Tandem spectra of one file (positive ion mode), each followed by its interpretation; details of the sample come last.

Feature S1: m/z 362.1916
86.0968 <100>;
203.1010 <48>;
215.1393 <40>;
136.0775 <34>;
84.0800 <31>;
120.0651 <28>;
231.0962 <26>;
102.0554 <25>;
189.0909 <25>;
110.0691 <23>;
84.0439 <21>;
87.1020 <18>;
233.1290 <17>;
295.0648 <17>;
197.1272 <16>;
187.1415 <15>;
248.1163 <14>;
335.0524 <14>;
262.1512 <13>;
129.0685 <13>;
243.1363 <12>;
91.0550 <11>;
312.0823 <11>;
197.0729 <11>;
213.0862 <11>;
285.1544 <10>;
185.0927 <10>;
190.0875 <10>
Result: Best ion formula, uncertain: C15H28N3O7+. This ion alone may not settle the call. (p = 0.54). Eluted at 78 s.
Assigned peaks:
- 248.1163 C13H16N2O3+•
- 243.1363 C14H17N3O+•
- 233.1290 C13H17N2O2+
- 231.0962 C9H15N2O5+
- 215.1393 C10H19N2O3+
- 213.0862 C9H13N2O4+
- 197.1272 C10H17N2O2+
- 189.0909 C12H13O2+
- 185.0927 C8H13N2O3+
- 120.0651 C4H10NO3+
- 102.0554 C4H8NO2+
- 91.0550 C7H7+
- 86.0968 C5H12N+
- 84.0800 C5H10N+
- 84.0439 C4H6NO+

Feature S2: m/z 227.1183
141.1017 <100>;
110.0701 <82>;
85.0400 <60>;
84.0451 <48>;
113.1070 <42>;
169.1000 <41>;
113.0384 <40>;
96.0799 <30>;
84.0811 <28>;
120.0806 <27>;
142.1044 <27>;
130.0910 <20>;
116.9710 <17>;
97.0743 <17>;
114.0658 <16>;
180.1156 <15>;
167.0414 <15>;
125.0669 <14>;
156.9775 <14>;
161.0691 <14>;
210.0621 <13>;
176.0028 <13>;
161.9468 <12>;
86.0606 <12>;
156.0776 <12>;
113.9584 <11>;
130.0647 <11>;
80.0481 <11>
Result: Best ion formula, uncertain: C14H15N2O+. Eluted at 93 s.

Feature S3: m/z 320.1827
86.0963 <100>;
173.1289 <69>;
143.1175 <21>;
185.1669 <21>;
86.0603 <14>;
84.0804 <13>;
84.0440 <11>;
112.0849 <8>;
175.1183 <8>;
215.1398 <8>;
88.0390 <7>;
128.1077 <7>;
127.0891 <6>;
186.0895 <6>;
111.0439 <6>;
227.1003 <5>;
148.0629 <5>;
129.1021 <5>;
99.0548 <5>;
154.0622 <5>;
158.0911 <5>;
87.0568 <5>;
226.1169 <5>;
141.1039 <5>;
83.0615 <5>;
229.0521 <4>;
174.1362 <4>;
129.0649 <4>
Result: Ion C13H26N3O6+, likely [M+H]+ of C13H25N3O6; structure open. (p = 0.74). Eluted at 72 s.
Assigned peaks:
- 215.1398 C10H19N2O3+
- 173.1289 C8H17N2O2+
- 143.1175 C7H15N2O+
- 129.1021 C6H13N2O+
- 129.0649 C5H9N2O2+
- 128.1077 C7H14NO+
- 111.0439 C6H7O2+
- 99.0548 C4H7N2O+
- 88.0390 C3H6NO2+
- 86.0963 C5H12N+
- 86.0603 C4H8NO+
- 84.0804 C5H10N+
- 84.0440 C4H6NO+

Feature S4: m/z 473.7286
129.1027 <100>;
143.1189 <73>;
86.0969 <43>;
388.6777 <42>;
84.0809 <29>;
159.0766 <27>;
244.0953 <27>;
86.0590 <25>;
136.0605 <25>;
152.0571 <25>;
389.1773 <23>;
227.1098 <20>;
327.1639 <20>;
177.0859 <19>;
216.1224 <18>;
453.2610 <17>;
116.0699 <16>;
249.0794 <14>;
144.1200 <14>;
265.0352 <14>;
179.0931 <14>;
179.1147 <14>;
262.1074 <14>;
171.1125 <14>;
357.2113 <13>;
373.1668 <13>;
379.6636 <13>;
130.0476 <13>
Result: Low-mass fragments fit 129.1027 C6H13N2O+, 116.0699 C5H10NO2+, 86.0969 C5H12N+, 84.0809 C5H10N+. Often a marker: 86.0969 (leucine or isoleucine immonium), 84.0809 (lysine or pipecolate immonium); isomers are possible. No confident formula. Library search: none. Eluted at 80 s.

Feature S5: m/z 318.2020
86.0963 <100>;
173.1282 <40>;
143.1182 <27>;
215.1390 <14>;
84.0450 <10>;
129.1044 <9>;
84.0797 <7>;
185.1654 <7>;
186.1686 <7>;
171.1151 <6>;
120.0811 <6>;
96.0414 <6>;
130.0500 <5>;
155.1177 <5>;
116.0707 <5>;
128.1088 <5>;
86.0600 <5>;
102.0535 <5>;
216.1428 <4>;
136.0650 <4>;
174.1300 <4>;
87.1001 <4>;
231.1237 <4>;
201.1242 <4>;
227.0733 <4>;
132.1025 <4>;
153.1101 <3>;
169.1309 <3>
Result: Ion C14H28N3O5+, likely [M+H]+ of C14H27N3O5; structure open. (p = 0.84). Eluted at 73 s.
Chance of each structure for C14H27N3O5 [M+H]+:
- Val-Leu-Ser, CC(C)CC(NC(=O)C(N)C(C)C)C(=O)NC(CO)C(=O)O (0.07)
- Leu-Ser-Val, CC(C)CC(N)C(=O)NC(CO)C(=O)NC(C(=O)O)C(C)C (0.04)
- Ser-Leu-Val, CC(C)CC(NC(=O)C(N)CO)C(=O)NC(C(=O)O)C(C)C (0.04)
- Val-Ile-Ser, CCC(C)C(NC(=O)C(N)C(C)C)C(=O)NC(CO)C(=O)O (0.03)
- not listed (0.82)
Assigned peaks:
- 215.1390 C10H19N2O3+
- 185.1654 C10H21N2O+
- 173.1282 C8H17N2O2+
- 155.1177 C8H15N2O+
- 143.1182 C7H15N2O+
- 130.0500 C5H8NO3+
- 120.0811 C8H10N+
- 116.0707 C5H10NO2+
- 86.0963 C5H12N+
- 86.0600 C4H8NO+
- 84.0450 C4H6NO+

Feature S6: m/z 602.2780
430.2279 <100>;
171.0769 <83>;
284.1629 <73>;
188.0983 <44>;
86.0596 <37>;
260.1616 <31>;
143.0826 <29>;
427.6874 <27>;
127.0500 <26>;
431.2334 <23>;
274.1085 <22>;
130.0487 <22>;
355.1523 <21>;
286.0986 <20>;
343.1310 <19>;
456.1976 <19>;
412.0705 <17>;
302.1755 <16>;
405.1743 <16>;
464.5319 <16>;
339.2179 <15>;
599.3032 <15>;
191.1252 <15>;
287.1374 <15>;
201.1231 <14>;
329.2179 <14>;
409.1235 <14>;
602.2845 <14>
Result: Ion C24H40N7O11+, likely [M+H]+ of C24H39N7O11; structure open. A better scan would help confirm this. (p = 0.83). Eluted at 90 s.
Assigned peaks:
- 602.2845 precursor
- 409.1235 C18H21N2O9+
- 329.2179 C15H29N4O4+
- 302.1755 C18H24NO3+
- 201.1231 C9H17N2O3+
- 171.0769 C7H11N2O3+
- 127.0500 C5H7N2O2+
- 86.0596 C4H8NO+

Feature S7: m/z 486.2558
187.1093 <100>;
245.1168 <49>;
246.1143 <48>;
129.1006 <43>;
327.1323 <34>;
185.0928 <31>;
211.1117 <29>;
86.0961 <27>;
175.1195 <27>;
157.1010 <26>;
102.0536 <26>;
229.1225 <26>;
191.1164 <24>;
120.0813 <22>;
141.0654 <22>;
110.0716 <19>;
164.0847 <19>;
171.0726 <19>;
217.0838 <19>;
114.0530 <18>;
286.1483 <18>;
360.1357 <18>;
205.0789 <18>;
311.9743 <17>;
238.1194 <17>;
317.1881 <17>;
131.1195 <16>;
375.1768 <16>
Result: Best ion formula, uncertain: C21H36N5O8+. A better scan would help confirm this. (p = 0.59). Eluted at 95 s.
Assigned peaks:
- 375.1768 C16H27N2O8+
- 327.1323 C18H19N2O4+
- 246.1143 C17H14N2+•
- 245.1168 C15H17O3+
- 238.1194 C11H16N3O3+
- 229.1225 C15H17O2+
- 217.0838 C11H11N3O2+•
- 211.1117 C15H15O+
- 191.1164 C9H13N5+•
- 187.1093 C11H13N3+•
- 185.0928 C8H13N2O3+
- 175.1195 C6H15N4O2+
- 157.1010 C12H13+
- 141.0654 C6H9N2O2+
- 120.0813 C8H10N+
- 110.0716 C5H8N3+
- 86.0961 C5H12N+

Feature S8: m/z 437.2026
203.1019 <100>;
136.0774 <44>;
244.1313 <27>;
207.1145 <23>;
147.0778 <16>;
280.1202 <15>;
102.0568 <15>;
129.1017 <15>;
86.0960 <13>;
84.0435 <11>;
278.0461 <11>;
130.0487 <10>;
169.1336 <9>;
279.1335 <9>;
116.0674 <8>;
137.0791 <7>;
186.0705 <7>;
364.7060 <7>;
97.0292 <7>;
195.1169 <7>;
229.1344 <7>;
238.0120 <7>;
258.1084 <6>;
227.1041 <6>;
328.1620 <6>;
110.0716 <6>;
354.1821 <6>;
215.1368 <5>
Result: Best ion formula, uncertain: C20H29N4O7+. A better scan would help confirm this. (p = 0.76). Eluted at 88 s.
Assigned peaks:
- 280.1202 C17H16N2O2+•
- 279.1335 C14H19N2O4+
- 258.1084 C10H16N3O5+
- 229.1344 C14H17N2O+
- 203.1019 C8H15N2O4+
- 195.1169 C15H15+
- 169.1336 C9H17N2O+
- 129.1017 C6H13N2O+
- 110.0716 C5H8N3+
- 97.0292 C5H5O2+
- 86.0960 C5H12N+
- 84.0435 C4H6NO+

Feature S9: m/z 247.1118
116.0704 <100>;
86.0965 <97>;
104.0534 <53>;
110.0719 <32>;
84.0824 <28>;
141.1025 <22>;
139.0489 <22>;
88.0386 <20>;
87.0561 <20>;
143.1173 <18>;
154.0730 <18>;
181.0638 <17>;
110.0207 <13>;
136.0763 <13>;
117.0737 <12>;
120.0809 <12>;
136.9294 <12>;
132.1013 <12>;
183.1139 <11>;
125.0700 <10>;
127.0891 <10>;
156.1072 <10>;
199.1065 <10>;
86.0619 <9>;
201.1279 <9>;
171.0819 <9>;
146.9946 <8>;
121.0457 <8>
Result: Best ion formula, uncertain: C10H19N2O3S+. A better scan would help confirm this. (p = 0.71). Eluted at 84 s.
Chance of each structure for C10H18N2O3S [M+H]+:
- Methionylproline, CSCCC(N)C(=O)N1CCCC1C(=O)O (0.25)
- not listed (0.75)
Assigned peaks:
- 199.1065 C9H15N2O3+
- 183.1139 C9H15N2O2+
- 181.0638 C5H13N2O3S+
- 154.0730 C7H10N2O2+•
- 143.1173 C7H15N2O+
- 141.1025 C7H13N2O+
- 136.0763 C8H10NO+
- 132.1013 C6H14NO2+
- 125.0700 C6H9N2O+
- 120.0809 C8H10N+
- 116.0704 C5H10NO2+
- 104.0534 C4H10NS+
- 88.0386 C3H6NO2+
- 87.0561 C3H7N2O+
- 86.0965 C5H12N+

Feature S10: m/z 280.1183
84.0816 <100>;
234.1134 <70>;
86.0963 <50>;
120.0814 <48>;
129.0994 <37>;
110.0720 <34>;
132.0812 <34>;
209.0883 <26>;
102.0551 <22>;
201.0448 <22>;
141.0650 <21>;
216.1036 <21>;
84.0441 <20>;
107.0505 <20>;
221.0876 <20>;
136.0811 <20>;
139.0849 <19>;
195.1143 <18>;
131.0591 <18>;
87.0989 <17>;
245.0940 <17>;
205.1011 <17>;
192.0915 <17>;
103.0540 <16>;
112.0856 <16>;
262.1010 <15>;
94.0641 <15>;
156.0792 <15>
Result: Ion C14H18NO5+, likely [M+H]+ of C14H17NO5; structure open. Eluted at 73 s.

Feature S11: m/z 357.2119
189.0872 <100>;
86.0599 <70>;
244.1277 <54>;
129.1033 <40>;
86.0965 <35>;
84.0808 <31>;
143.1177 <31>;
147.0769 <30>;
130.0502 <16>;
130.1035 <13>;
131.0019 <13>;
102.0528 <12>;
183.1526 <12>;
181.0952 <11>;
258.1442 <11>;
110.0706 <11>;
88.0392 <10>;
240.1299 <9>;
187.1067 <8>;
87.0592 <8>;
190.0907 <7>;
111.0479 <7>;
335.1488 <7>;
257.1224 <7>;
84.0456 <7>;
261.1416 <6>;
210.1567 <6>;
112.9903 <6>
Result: Ion C16H29N4O5+, likely [M+H]+ of C16H28N4O5; structure open. A better scan would help confirm this. (p = 0.77). Eluted at 85 s.
Chance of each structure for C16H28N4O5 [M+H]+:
- Ile-Pro-Gln, CCC(C)C(N)C(=O)N1CCCC1C(=O)NC(CCC(N)=O)C(=O)O (0.28)
- Leu-Pro-Gln, CC(C)CC(N)C(=O)N1CCCC1C(=O)NC(CCC(N)=O)C(=O)O (0.14)
- not listed (0.58)
Assigned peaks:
- 258.1442 C11H20N3O4+
- 244.1277 C10H18N3O4+
- 189.0872 C7H13N2O4+
- 187.1067 C8H15N2O3+
- 147.0769 C5H11N2O3+
- 143.1177 C7H15N2O+
- 130.0502 C5H8NO3+
- 110.0706 C5H8N3+
- 88.0392 C3H6NO2+
- 86.0965 C5H12N+
- 86.0599 C4H8NO+
- 84.0808 C5H10N+

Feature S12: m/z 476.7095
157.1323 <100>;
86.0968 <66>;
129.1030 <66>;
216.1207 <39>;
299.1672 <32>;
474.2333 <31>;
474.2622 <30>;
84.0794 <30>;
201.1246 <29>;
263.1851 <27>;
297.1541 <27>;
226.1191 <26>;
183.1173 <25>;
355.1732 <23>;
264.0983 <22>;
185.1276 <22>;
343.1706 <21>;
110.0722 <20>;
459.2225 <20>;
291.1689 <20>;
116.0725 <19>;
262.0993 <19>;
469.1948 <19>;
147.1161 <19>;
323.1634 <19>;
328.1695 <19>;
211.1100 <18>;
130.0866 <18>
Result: Low-mass fragments fit 147.1161 C11H15+, 130.0866 C6H12NO2+, 129.1030 C6H13N2O+, 86.0968 C5H12N+. Often a marker: 86.0968 (leucine or isoleucine immonium); isomers are possible. No confident formula. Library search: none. Eluted at 76 s.

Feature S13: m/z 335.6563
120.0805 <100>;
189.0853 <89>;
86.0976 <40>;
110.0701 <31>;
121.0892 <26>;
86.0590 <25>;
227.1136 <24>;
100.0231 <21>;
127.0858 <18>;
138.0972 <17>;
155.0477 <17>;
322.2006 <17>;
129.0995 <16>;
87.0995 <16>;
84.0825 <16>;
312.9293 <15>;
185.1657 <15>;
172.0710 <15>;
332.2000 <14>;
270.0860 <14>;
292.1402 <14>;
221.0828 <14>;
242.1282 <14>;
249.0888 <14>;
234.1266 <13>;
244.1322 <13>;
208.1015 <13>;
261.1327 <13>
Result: Low-mass fragments fit 120.0805 C8H10N+. Often a marker: 120.0805 (phenylalanine immonium); isomers are possible. No confident formula. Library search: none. Eluted at 103 s.

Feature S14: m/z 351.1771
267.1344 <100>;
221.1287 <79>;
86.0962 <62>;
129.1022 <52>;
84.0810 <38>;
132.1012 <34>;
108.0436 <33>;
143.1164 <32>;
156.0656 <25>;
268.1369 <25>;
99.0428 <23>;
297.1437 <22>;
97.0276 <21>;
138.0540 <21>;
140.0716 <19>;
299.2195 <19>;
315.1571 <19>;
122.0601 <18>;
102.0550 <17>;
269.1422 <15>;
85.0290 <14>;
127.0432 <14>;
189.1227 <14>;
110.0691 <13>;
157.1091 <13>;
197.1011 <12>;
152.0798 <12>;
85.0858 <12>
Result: Ion C14H27N2O8+, likely [M+H]+ of C14H26N2O8; structure open. Likely class: Carboxylic acids and derivatives. A better scan would help confirm this. (p = 0.90). Eluted at 77 s.
Assigned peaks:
- 297.1437 C14H21N2O5+
- 267.1344 C13H19N2O4+
- 221.1287 C12H17N2O2+
- 197.1011 C7H17O6+
- 189.1227 C8H17N2O3+
- 156.0656 C7H10NO3+
- 140.0716 C7H10NO2+
- 138.0540 C7H8NO2+
- 132.1012 C6H14NO2+
- 129.1022 C6H13N2O+
- 122.0601 C7H8NO+
- 108.0436 C6H6NO+
- 102.0550 C4H8NO2+
- 97.0276 C5H5O2+
- 86.0962 C5H12N+
- 85.0290 C4H5O2+
- 84.0810 C5H10N+

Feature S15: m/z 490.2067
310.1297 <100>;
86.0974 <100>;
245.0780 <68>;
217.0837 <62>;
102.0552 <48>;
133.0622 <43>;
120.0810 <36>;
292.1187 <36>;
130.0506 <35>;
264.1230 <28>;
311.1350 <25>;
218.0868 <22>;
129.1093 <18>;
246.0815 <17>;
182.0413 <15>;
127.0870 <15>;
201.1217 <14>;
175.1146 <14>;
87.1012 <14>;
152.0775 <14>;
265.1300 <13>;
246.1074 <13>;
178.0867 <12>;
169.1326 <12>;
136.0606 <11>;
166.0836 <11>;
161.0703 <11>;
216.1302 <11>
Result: Low-mass fragments fit 130.0506 C5H8NO3+, 127.0870 C6H11N2O+, 120.0810 C8H10N+, 102.0552 C4H8NO2+, 86.0974 C5H12N+. Often a marker: 120.0810 (phenylalanine immonium), 86.0974 (leucine or isoleucine immonium); isomers are possible. No confident formula. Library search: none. Eluted at 68 s.

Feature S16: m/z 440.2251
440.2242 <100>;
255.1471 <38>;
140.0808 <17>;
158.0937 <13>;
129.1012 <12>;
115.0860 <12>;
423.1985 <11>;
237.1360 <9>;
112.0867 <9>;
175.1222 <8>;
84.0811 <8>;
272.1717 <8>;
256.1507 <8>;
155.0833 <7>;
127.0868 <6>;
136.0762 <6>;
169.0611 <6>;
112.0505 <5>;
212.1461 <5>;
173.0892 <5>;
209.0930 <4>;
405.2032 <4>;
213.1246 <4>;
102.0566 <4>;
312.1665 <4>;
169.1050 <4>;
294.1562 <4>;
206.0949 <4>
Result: Ion C18H30N7O6+, likely [M+H]+ of C18H29N7O6; structure open. Likely class: Polypeptides. (p = 0.87). Eluted at 57 s.
Chance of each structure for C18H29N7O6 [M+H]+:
- N=C(N)NCCCC(NC(=O)C1CCCN1C(=O)CNC(=O)C1CCC(=O)N1)C(=O)O (in silico) (0.16)
- not listed (0.84)
Assigned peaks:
- 440.2242 precursor
- 423.1985 C18H27N6O6+
- 312.1665 C13H22N5O4+
- 294.1562 C13H20N5O3+
- 272.1717 C11H22N5O3+
- 237.1360 C13H19NO3+•
- 213.1246 C10H17N2O3+
- 209.0930 C10H13N2O3+
- 206.0949 C12H14O3+•
- 175.1222 C11H15N2+
- 169.0611 C7H9N2O3+
- 136.0762 C8H10NO+
- 127.0868 C6H11N2O+
- 115.0860 C5H11N2O+
- 112.0867 C5H10N3+
- 112.0505 C4H6N3O+
- 84.0811 C5H10N+

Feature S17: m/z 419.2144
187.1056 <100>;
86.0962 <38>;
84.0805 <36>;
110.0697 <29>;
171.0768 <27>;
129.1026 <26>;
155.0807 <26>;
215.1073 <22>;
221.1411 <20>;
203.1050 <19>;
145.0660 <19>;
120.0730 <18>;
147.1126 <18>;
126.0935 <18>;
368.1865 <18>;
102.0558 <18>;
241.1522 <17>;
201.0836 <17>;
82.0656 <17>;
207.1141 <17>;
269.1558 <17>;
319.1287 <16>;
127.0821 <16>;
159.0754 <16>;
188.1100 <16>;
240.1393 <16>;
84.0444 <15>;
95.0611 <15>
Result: Low-mass fragments fit 147.1126 C6H15N2O2+, 129.1026 C6H13N2O+, 102.0558 C4H8NO2+, 95.0611 C5H7N2+, 86.0962 C5H12N+, 84.0805 C5H10N+, 84.0444 C4H6NO+, 82.0656 C5H8N+. Often a marker: 86.0962 (leucine or isoleucine immonium), 84.0805 (lysine or pipecolate immonium), 84.0444 (glutamate or glutamine fragment); isomers are possible. No confident formula. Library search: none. Eluted at 78 s.

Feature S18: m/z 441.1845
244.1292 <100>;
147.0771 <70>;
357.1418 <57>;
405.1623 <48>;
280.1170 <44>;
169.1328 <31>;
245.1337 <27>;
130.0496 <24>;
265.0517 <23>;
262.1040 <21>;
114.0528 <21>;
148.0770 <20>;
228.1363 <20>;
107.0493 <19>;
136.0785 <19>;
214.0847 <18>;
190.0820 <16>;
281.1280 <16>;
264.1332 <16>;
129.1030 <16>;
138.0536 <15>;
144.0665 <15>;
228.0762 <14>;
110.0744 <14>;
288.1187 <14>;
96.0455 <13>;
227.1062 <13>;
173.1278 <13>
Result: Best ion formula, uncertain: C20H29N2O9+. A better scan would help confirm this. (p = 0.66). Eluted at 84 s.
Assigned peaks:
- 357.1418 C16H23NO8+•
- 288.1187 C13H20O7+•
- 281.1280 C17H17N2O2+
- 280.1170 C14H18NO5+
- 227.1062 C15H15O2+
- 214.0847 C10H14O5+•
- 173.1278 C8H17N2O2+
- 169.1328 C9H17N2O+
- 147.0771 C5H11N2O3+
- 144.0665 C6H10NO3+
- 130.0496 C5H8NO3+
- 129.1030 C6H13N2O+
- 107.0493 C7H7O+

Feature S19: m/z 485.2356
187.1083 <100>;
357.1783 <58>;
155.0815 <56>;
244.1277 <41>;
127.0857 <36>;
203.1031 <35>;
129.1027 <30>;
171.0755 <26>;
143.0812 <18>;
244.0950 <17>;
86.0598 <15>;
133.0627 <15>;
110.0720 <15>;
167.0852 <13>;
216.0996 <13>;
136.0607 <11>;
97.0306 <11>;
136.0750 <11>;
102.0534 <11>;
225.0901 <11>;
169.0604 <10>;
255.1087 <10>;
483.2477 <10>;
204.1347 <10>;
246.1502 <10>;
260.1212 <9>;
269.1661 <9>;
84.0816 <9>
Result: Best ion formula, uncertain: C20H33N6O8+. A better scan would help confirm this. (p = 0.69). Eluted at 57 s.
Assigned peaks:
- 269.1661 C17H21N2O+
- 260.1212 C5H18N5O7+
- 246.1502 C15H20NO2+
- 225.0901 C15H13O2+
- 204.1347 C8H18N3O3+
- 187.1083 C8H15N2O3+
- 169.0604 C7H9N2O3+
- 167.0852 C13H11+
- 155.0815 C7H11N2O2+
- 143.0812 C6H11N2O2+
- 136.0750 C8H10NO+
- 136.0607 C4H10NO4+
- 133.0627 C7H7N3+•
- 129.1027 C6H13N2O+
- 127.0857 C6H11N2O+
- 110.0720 C5H8N3+
- 86.0598 C4H8NO+
- 84.0816 C5H10N+

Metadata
Organism: Gardnerella vaginalis
Acquired on: maXis
Run details: medium: reinforced clostridial medium with bile salts; extract: methanol; strain: Gardnerella vaginalis JCP7719; method: polar C18 reverse phase, positive ESI, maXis Q-ToF; time: 72 h anaerobic incubation; material: bacterial culture
Data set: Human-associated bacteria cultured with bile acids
